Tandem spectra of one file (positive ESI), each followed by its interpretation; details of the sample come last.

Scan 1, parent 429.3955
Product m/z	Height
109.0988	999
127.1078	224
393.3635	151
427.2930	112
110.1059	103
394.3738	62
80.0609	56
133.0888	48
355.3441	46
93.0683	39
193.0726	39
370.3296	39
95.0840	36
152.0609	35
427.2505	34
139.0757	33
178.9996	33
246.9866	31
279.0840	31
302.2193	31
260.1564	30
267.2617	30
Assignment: Best ion formula, uncertain: C26H53O4+. This scan alone may not settle the call. Some main peaks are unassigned, so the spectrum may be mixed. Retention 8.3 min.

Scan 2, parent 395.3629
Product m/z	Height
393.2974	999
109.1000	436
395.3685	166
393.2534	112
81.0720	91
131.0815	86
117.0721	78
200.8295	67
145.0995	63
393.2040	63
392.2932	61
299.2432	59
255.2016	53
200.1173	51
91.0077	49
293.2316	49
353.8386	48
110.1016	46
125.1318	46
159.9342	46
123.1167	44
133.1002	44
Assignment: By mass alone: 145.0995 C11H13+, 109.1000 C8H13+. No confident formula. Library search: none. Retention 8.4 min.

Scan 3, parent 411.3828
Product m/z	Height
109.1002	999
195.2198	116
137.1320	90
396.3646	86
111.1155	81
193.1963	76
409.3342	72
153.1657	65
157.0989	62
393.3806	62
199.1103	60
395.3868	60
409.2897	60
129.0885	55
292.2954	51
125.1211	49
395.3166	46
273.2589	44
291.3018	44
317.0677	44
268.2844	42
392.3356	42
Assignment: Best ion formula, uncertain: C26H51O3+. Retention 8.4 min.

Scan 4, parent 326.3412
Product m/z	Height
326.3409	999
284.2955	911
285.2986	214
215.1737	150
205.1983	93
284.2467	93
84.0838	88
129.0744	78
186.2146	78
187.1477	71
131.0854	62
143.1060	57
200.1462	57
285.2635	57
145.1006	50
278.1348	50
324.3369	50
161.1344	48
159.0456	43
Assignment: Ion formula C21H44NO+; adduct and structure open. This scan alone may not settle the call. Retention 8.4 min.

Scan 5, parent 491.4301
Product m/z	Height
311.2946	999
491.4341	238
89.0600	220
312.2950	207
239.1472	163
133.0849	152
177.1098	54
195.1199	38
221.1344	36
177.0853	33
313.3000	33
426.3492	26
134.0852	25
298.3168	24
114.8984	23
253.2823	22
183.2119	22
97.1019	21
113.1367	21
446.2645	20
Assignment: Ion formula C28H59O6+; adduct and structure open. This scan alone may not settle the call. Some main peaks are unassigned, so the spectrum may be mixed. Retention 8.5 min.

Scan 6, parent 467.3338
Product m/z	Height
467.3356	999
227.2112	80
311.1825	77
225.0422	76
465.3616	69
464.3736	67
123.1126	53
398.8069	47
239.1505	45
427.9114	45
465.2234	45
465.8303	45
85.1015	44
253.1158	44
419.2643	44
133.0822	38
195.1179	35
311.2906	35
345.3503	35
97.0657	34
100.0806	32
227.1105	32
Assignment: Best ion formula, uncertain: C27H47O6+. This scan alone may not settle the call. Retention 8.5 min.

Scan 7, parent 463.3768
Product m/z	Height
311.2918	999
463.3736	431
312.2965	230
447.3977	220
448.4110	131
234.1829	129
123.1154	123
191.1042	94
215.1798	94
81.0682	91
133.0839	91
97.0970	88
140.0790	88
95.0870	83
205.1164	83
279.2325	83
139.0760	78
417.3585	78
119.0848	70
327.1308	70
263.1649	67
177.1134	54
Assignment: Ion formula C29H51O4+; adduct and structure open. This scan alone may not settle the call. Retention 8.5 min.

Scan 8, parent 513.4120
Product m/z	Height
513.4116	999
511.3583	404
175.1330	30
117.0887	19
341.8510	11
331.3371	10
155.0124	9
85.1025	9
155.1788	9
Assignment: Ion formula C28H58NaO6+; adduct and structure open. Another ion of the same compound would help confirm this. Retention 8.5 min.

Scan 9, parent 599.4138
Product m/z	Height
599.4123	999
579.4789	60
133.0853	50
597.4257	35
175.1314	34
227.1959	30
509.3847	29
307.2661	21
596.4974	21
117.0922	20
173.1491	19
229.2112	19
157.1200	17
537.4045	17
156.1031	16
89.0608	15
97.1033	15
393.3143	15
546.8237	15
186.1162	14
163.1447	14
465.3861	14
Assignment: Best ion formula, uncertain: C33H59O9+. Retention 8.5 min.

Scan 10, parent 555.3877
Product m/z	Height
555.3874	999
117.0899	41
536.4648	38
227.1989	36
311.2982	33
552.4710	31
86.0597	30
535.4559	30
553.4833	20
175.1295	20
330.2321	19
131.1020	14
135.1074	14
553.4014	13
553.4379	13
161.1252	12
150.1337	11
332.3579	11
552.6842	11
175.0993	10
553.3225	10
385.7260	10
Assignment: By mass alone: 86.0597 C4H8NO+. No confident formula. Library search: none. Retention 8.5 min.

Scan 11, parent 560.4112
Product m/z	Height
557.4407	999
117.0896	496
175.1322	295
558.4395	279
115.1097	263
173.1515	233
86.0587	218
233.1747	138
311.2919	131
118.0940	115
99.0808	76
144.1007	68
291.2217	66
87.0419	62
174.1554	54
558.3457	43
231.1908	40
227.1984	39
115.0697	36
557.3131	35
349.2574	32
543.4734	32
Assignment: Best ion formula, uncertain: C37H54NO3+. This scan alone may not settle the call. Some main peaks are unassigned, so the spectrum may be mixed. Retention 8.5 min.

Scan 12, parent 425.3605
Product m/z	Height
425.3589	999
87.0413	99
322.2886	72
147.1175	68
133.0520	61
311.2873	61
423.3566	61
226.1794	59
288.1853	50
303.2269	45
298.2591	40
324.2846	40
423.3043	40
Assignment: Best ion formula, uncertain: C26H49O4+. This scan alone may not settle the call. Retention 8.5 min.

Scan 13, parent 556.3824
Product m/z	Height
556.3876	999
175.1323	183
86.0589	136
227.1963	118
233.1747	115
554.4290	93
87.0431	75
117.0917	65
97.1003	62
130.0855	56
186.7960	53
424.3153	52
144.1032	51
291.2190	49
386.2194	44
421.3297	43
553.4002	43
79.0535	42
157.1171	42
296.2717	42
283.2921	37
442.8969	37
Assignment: By mass alone: 130.0855 C6H12NO2+, 97.1003 C7H13+, 87.0431 C4H7O2+, 86.0589 C4H8NO+, 79.0535 C6H7+. No confident formula. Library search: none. Retention 8.5 min.

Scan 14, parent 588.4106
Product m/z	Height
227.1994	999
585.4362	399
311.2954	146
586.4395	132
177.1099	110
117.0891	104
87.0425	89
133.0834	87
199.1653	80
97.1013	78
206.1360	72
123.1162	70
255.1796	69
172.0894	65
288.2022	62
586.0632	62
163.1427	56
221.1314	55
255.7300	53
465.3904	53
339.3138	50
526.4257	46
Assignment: Best ion formula, uncertain: C31H58NO9+. This scan alone may not settle the call. Retention 8.6 min.

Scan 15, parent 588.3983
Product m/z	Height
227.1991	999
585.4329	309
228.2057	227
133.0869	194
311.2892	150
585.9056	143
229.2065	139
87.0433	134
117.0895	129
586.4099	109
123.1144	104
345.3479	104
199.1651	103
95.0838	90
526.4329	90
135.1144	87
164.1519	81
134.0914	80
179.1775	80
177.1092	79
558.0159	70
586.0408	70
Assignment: By mass alone: 87.0433 C4H7O2+. No confident formula. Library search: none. Retention 8.6 min.

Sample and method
Source: Homo sapiens
Acquired on: maXis
Preparation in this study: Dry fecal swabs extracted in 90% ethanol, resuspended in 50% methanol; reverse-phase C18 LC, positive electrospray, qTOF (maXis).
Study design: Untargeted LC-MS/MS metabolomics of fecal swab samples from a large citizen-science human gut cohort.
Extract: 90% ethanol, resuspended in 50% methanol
Material: feces
Clinical group: unhealthy (not otherwise specified)
Data set: AmericanGut3K dataset
